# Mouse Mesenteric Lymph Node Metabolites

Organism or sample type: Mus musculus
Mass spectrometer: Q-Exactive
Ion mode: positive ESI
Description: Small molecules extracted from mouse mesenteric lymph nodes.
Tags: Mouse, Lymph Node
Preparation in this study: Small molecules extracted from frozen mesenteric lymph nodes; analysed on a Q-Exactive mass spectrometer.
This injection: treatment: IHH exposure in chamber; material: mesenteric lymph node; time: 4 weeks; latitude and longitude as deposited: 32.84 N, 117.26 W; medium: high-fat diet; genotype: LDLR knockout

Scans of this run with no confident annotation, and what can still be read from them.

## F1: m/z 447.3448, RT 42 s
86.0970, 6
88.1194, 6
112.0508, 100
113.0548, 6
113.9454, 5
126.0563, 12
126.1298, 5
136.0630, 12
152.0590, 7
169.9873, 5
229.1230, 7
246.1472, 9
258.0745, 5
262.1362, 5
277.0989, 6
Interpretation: Small ions: 126.0563 C6H8NO2+, 86.0970 C5H12N+. No confident formula. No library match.

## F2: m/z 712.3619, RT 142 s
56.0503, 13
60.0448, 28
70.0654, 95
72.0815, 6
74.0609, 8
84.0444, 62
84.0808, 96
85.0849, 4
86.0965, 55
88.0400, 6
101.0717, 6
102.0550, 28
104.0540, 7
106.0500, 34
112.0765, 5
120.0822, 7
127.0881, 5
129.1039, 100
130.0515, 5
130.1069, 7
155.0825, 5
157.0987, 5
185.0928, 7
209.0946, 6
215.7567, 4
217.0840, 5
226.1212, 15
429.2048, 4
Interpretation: Small ions: 112.0765 C6H10NO+, 106.0500 C3H8NO3+, 102.0550 C4H8NO2+, 101.0717 C4H9N2O+, 88.0400 C3H6NO2+, 86.0965 C5H12N+, 84.0808 C5H10N+, 84.0444 C4H6NO+, 74.0609 C3H8NO+, 72.0815 C4H10N+, 70.0654 C4H8N+, 60.0448 C2H6NO+, 56.0503 C3H6N+. Commonly read as 86.0965 (leucine or isoleucine immonium), 84.0808 (lysine or pipecolate immonium), 84.0444 (glutamate or glutamine fragment), though other structures fit. No confident formula. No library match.

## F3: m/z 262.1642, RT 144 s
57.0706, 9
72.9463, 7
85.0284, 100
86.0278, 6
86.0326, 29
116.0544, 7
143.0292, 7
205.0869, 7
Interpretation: Tentative composition C12H24NO5+. Estimated probability 0.72.
Assigned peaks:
- 85.0284: C4H5O2+
- 57.0706: C4H9+

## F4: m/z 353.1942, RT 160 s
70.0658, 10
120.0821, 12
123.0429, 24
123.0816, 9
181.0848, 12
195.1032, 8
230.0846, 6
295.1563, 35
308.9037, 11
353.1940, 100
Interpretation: Small ions: 123.0816 C8H11O+, 120.0821 C8H10N+, 70.0658 C4H8N+. Commonly read as 120.0821 (phenylalanine immonium), 70.0658 (proline immonium), though other structures fit. No confident formula. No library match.

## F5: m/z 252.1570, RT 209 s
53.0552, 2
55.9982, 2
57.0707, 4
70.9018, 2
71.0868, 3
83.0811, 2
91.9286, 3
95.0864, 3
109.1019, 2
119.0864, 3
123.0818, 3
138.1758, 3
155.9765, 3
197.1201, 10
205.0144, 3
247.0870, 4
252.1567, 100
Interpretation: The ion is C12H23NNaO3+. Another ion of the same compound would help confirm this.

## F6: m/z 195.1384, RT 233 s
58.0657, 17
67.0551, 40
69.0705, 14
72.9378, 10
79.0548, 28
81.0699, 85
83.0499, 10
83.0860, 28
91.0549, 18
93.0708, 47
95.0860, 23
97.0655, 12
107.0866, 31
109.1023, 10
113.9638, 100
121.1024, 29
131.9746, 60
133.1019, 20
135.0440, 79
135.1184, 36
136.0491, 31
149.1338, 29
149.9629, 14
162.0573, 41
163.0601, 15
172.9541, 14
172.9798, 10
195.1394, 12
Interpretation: The ion is C12H19O2+.

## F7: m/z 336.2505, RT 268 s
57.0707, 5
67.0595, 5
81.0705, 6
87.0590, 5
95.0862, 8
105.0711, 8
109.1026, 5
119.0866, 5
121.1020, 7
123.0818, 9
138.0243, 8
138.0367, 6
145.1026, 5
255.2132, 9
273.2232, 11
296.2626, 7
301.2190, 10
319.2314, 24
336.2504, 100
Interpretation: Small ions: 123.0818 C8H11O+, 121.1020 C9H13+, 119.0866 C9H11+, 105.0711 C8H9+, 95.0862 C7H11+, 81.0705 C6H9+, 57.0707 C4H9+. No confident formula. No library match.

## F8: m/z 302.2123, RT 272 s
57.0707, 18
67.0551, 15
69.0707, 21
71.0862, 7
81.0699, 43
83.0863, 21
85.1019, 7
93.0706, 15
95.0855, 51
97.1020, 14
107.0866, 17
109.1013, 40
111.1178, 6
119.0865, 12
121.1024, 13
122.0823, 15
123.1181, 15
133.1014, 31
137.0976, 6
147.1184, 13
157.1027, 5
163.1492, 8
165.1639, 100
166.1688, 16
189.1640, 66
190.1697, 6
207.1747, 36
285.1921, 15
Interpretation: Tentative composition C16H32NO2S+. Estimated probability 0.81.
Assigned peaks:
- 207.1747: C14H23O+ (C2H9NOS lost)
- 189.1640: C14H21+
- 165.1639: C12H21+
- 163.1492: C12H19+
- 133.1014: C10H13+
- 123.1181: C9H15+
- 121.1024: C9H13+
- 119.0865: C9H11+
- 111.1178: C8H15+
- 109.1013: C8H13+
- 107.0866: C8H11+
- 97.1020: C7H13+
- 95.0855: C7H11+
- 93.0706: C7H9+
- 85.1019: C6H13+
- 83.0863: C6H11+
- 81.0699: C6H9+
- 71.0862: C5H11+
- 69.0707: C5H9+
- 67.0551: C5H7+
- 57.0707: C4H9+

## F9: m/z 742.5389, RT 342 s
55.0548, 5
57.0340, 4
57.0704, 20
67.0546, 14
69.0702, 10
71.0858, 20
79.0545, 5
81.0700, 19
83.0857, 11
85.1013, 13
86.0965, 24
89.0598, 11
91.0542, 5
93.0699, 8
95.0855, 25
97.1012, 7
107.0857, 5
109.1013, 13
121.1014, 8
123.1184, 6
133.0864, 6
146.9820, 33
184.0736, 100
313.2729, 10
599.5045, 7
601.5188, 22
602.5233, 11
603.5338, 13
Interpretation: Tentative composition C41H77NO8P+. Likely class: Glycerophospholipids. Estimated probability 0.85.
Assigned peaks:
- 603.5338: C39H71O4+
- 601.5188: C39H69O4+
- 599.5045: C39H67O4+
- 313.2729: C19H37O3+
- 184.0736: C5H15NO4P+
- 121.1014: C9H13+
- 109.1013: C8H13+
- 107.0857: C8H11+
- 97.1012: C7H13+
- 95.0855: C7H11+
- 93.0699: C7H9+
- 91.0542: C7H7+
- 86.0965: C5H12N+
- 85.1013: C6H13+
- 83.0857: C6H11+
- 81.0700: C6H9+
- 79.0545: C6H7+
- 71.0858: C5H11+
- 69.0702: C5H9+
- 67.0546: C5H7+
- 57.0704: C4H9+
- 57.0340: C3H5O+
- 55.0548: C4H7+

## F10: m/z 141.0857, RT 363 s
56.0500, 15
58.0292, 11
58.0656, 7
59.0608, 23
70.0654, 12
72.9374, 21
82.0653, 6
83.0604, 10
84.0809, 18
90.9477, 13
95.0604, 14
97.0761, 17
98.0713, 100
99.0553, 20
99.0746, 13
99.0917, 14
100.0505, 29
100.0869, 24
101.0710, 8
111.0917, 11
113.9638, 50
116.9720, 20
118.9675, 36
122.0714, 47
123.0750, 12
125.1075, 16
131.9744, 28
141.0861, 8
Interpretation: Tentative composition C6H10N3O+. The selected precursor is its M+1 isotope peak. Estimated probability 0.69.

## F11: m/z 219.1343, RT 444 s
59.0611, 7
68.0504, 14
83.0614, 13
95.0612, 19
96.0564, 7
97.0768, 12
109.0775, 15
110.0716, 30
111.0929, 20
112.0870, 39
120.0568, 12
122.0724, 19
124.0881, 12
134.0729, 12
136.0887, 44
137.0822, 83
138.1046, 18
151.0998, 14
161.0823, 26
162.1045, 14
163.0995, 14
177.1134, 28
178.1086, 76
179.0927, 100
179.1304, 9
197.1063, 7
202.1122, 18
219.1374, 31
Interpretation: The ion is C10H15N6+. Estimated probability 0.97.
Assigned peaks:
- 219.1374: precursor
- 179.1304: C9H15N4+ (CN2 lost)
- 178.1086: C8H12N5+ (C2H3N lost)
- 161.0823: C8H9N4+ (C2H6N2 lost)
- 137.0822: C6H9N4+ (C4H6N2 lost)
- 124.0881: C6H10N3+ (C4H5N3 lost)
- 122.0724: C6H8N3+ (C4H7N3 lost)
- 120.0568: C6H6N3+ (C4H9N3 lost)
- 112.0870: C5H10N3+
- 111.0929: C6H11N2+
- 110.0716: C5H8N3+
- 97.0768: C5H9N2+
- 96.0564: C4H6N3+
- 95.0612: C5H7N2+
- 83.0614: C4H7N2+
- 68.0504: C4H6N+
- 59.0611: C2H7N2+

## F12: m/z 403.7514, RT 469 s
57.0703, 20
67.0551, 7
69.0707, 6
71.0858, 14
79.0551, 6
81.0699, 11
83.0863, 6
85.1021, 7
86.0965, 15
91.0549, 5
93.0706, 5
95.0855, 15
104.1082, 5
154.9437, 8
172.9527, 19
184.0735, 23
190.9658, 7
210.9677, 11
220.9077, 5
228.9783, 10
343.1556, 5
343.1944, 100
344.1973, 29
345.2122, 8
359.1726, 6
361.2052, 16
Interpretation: Small ions: 95.0855 C7H11+, 86.0965 C5H12N+, 85.1021 C6H13+, 83.0863 C6H11+, 81.0699 C6H9+, 79.0551 C6H7+, 71.0858 C5H11+, 69.0707 C5H9+, 67.0551 C5H7+, 57.0703 C4H9+. No confident formula. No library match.

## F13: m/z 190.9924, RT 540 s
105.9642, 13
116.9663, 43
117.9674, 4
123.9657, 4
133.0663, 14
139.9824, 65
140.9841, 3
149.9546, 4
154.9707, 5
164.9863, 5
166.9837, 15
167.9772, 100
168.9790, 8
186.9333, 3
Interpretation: Likely inorganic or metal-containing ion. Estimated probability 0.80.
